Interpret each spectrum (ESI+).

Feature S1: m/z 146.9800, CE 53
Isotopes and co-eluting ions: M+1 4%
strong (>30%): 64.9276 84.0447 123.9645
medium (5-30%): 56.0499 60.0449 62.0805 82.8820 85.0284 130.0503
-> No confident formula. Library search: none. It comes off at 12.8 min.

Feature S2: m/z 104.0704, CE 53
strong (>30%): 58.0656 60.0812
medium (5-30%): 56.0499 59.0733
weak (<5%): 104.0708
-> Ion C4H10NO2+, likely [M+H]+ of C4H9NO2; structure open. Confidence 0.74. The spectrum may be mixed. It comes off at 12.8 min.
Fragment ions: 56.0499: C3H6N+ loss of CH4O2 | 58.0656: C3H8N+ loss of CH2O2 | 60.0812: C3H10N+ loss of CO2 | 104.0708: C4H10NO2+ precursor

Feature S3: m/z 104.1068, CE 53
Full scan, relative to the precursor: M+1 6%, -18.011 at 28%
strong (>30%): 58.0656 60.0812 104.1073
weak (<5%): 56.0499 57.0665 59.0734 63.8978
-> Tentatively Choline, C[N+](C)(C)CCO (C5H14NO, [M]+). Confidence 0.59. It comes off at 12.9 min.
Fragment ions: 56.0499: C3H6N+ loss of C2H8O | 58.0656: C3H8N+ loss of C2H6O | 60.0812: C3H10N+ loss of C2H4O | 104.1073: C5H14NO+ precursor
Possible structures for C5H14NO [M]+ (probability): Choline, C[N+](C)(C)CCO, p=0.59 | not listed, p=0.41

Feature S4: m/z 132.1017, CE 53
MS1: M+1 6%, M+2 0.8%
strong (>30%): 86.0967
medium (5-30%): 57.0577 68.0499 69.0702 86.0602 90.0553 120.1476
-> [M+H]+ of C6H13NO2; a weak lead is Leucine, CC(C)CC(N)C(=O)O or something close to it. Likely class: Carboxylic acids and derivatives. Confidence 0.54. It comes off at 12.9 min.
Fragment ions: 68.0499: C4H6N+ loss of C2H8O2 | 69.0702: C5H9+ loss of CH5NO2 | 86.0602: C4H8NO+ loss of C2H6O | 86.0967: C5H12N+ loss of CH2O2 | 90.0553: C3H8NO2+ loss of C3H6
Possible structures for C6H13NO2 [M+H]+ (probability): Leucine, CC(C)CC(N)C(=O)O, p=0.54 | Isoleucine, CCC(C)C(N)C(=O)O, p=0.06 | not listed, p=0.40

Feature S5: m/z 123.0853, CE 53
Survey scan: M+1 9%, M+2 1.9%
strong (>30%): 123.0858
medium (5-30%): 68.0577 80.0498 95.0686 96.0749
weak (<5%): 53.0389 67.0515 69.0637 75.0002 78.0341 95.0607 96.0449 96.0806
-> Precursor loses HCN to 96.0749. No confident formula. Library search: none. It comes off at 12.9 min.

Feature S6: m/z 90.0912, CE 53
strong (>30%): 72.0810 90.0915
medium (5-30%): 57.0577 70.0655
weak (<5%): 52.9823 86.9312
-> Tentatively Dimethylethanolamine, CN(C)CCO (C4H11NO, [M+H]+). Confidence 0.58. The spectrum may be mixed. It comes off at 12.9 min.
Fragment ions: 72.0810: C4H10N+ loss of H2O | 90.0915: C4H12NO+ precursor
Possible structures for C4H11NO [M+H]+ (probability): Dimethylethanolamine, CN(C)CCO, p=0.58 | not listed, p=0.42

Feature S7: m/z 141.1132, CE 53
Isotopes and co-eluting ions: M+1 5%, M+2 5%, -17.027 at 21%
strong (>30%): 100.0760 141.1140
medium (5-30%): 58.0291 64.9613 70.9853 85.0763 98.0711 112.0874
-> Composition C6H13N4+; not identified further. Much of the strong signal is not assigned to this ion. It comes off at 12.9 min.

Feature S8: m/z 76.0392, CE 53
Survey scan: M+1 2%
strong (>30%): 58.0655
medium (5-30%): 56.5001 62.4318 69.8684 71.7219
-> Composition C2H6NO2+; not identified further. This scan alone may not settle the call. Much of the strong signal is not assigned to this ion. It comes off at 12.9 min.

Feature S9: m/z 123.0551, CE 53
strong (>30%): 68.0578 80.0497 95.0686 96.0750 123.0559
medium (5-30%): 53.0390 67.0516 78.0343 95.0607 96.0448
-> Composition C6H7N2O+; not identified further. The spectrum may be mixed. It comes off at 12.9 min.

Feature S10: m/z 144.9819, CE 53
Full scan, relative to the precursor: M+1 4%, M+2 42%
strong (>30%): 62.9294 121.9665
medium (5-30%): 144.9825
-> Likely inorganic or metal-containing ion. Confidence 0.80. It comes off at 12.9 min.

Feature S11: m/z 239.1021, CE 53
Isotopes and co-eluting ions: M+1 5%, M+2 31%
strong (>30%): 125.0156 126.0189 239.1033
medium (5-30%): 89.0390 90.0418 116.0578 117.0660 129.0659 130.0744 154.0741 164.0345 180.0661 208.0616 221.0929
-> Composition C13H17ClNO+; not identified further. What was isolated is the M+1 isotope of that ion. It comes off at 12.9 min.

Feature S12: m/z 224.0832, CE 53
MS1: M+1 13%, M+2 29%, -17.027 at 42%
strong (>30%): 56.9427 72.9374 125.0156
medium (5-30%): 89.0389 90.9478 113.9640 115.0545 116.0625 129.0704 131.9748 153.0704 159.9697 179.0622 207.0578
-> Composition C12H15ClNO+; not identified further. Much of the strong signal is not assigned to this ion. It comes off at 12.9 min.

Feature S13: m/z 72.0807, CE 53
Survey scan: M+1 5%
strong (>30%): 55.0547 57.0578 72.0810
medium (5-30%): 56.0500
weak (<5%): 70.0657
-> Composition C4H10N+; not identified further. Confidence 1.00. It comes off at 12.9 min.
Fragment ions: 55.0547: C4H7+ loss of NH3 | 56.0500: C3H6N+ loss of CH4 | 72.0810: C4H10N+ precursor

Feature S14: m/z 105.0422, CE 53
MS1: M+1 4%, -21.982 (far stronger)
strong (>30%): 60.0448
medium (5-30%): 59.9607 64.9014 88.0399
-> Composition C4H6N2Na+; not identified further. This ion alone may not settle the call. Much of the strong signal is not assigned to this ion. It comes off at 12.9 min.

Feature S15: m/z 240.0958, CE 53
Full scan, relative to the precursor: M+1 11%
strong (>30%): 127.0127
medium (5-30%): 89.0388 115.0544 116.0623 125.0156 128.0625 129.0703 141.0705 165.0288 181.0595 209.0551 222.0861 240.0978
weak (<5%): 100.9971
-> Composition C13H17ClNO+; not identified further. What was isolated is the M+2 isotope of that ion. It comes off at 13.0 min.

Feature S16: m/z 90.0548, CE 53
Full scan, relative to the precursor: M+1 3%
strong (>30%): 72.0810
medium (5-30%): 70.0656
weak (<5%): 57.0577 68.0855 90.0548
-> Tentative composition C3H8NO2+. Much of the strong signal is not assigned to this ion. It comes off at 13.0 min.

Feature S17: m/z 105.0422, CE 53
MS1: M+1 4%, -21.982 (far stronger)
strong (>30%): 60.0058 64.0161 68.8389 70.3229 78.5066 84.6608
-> Composition C4H6N2Na+; not identified further. This ion alone may not settle the call. It comes off at 13.0 min.

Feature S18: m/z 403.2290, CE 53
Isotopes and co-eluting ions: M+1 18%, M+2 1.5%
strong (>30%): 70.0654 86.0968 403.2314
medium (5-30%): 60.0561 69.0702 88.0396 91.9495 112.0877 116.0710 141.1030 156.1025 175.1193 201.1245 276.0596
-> [M+H]+ of C16H30N6O6; a weak lead is Asp-Ile-Arg, CCC(C)C(NC(=O)C(N)CC(=O)O)C(=O)NC(CCCN=C(N)N)C(=O)O or something close to it. Confidence 0.53. It comes off at 13.0 min.
Fragment ions: 69.0702: C5H9+ | 70.0654: C4H8N+ | 86.0968: C5H12N+ | 88.0396: C3H6NO2+ | 112.0877: C5H10N3+ | 116.0710: C5H10NO2+ | 141.1030: C7H13N2O+ | 156.1025: C8H14NO2+ | 175.1193: C6H15N4O2+ | 201.1245: C9H17N2O3+ | 403.2314: C16H31N6O6+ precursor
Possible structures for C16H30N6O6 [M+H]+ (probability): Asp-Ile-Arg, CCC(C)C(NC(=O)C(N)CC(=O)O)C(=O)NC(CCCN=C(N)N)C(=O)O, p=0.53 | not listed, p=0.47

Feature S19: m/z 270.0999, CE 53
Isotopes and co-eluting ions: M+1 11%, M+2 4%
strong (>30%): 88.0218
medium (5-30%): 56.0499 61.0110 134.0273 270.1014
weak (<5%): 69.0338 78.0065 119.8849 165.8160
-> Ion C9H20NO6S+, likely [M+H]+ of C9H19NO6S; structure open. Confidence 0.84. It comes off at 13.0 min.
Fragment ions: 56.0499: C3H6N+ | 61.0110: C2H5S+ | 69.0338: C4H5O+ | 88.0218: C3H6NS+ | 134.0273: C4H8NO2S+ | 270.1014: C9H20NO6S+ precursor
Possible structures for C9H19NO6S [M+H]+ (probability): NC(CCSCC(O)C(O)C(O)CO)C(=O)O (in silico), p=0.18 | not listed, p=0.82

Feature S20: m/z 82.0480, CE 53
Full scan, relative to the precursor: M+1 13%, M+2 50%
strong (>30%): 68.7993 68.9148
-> Tentative composition C4H5N2+. What was isolated is the M+1 isotope of that ion. It comes off at 13.0 min.

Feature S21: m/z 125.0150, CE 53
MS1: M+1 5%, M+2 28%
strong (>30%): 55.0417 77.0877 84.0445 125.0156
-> Tentative composition C7H6Cl+. This scan alone may not settle the call. It comes off at 13.0 min.

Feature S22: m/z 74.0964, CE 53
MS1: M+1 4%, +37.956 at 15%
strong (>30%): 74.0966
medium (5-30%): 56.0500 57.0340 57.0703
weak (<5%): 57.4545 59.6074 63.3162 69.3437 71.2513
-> Tentative composition C4H12N+. It comes off at 13.0 min.

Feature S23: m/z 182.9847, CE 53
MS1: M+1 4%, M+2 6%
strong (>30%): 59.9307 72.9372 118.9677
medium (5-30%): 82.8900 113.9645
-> Likely inorganic or metal-containing ion. Confidence 0.65. It comes off at 13.0 min.

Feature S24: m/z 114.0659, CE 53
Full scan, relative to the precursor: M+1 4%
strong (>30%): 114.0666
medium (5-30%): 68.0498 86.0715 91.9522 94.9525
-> Ion C4H8N3O+, likely [M+H]+ of C4H7N3O; structure open. It comes off at 13.0 min.

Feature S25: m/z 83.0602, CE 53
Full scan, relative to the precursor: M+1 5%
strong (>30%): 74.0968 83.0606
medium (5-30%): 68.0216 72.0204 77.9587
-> Tentative composition C4H7N2+. Much of the strong signal is not assigned to this ion. It comes off at 13.1 min.

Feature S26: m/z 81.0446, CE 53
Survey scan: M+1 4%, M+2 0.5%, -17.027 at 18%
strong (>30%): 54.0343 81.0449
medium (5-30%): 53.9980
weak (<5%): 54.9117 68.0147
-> Ion C4H5N2+, likely [M+H]+ of C4H4N2; structure open. Confidence 0.89. It comes off at 13.1 min.
Fragment ions: 54.0343: C3H4N+ loss of HCN | 81.0449: C4H5N2+ precursor
Possible structures for C4H4N2 [M+H]+ (probability): Pyrimidine, c1cncnc1, p=0.30 | Pyrazine, c1cnccn1, p=0.26 | Pyridazine, c1ccnnc1, p=0.08 | not listed, p=0.36

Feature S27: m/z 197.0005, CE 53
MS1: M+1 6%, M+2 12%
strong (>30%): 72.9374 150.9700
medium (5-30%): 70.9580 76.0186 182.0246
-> Likely inorganic or metal-containing ion. Confidence 0.65. It comes off at 13.1 min.

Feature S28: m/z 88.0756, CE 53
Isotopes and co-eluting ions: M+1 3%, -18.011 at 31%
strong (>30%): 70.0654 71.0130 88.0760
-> Ion C4H10NO+, likely [M+H]+ of C4H9NO; structure open. It comes off at 13.1 min.

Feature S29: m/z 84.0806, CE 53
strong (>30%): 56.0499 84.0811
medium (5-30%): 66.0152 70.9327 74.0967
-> Ion C5H10N+, likely [M+H]+ of C5H9N; structure open. Confidence 0.77. The spectrum may be mixed. It comes off at 13.1 min.
Fragment ions: 56.0499: C3H6N+ loss of C2H4 | 84.0811: C5H10N+ precursor
Possible structures for C5H9N [M+H]+ (probability): Pentanenitrile, CCCCC#N, p=0.33 | 2-Methylbutyronitrile, CCC(C)C#N, p=0.06 | 1-methyl-1-azaspiro[2.2]pentane, CN1CC12CC2, p=0.04 | not listed, p=0.57

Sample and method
Organism: Rattus norvegicus
MS platform: Thermo Q Exactive Orbitrap
Run details: treatment: vehicle (saline); material: serum; health: control (group housed); time: 3 weeks treatment; group: Control; chromatography: HILIC; SeQuant ZIC-HILIC (150 x 2.1mm,5um)
Project: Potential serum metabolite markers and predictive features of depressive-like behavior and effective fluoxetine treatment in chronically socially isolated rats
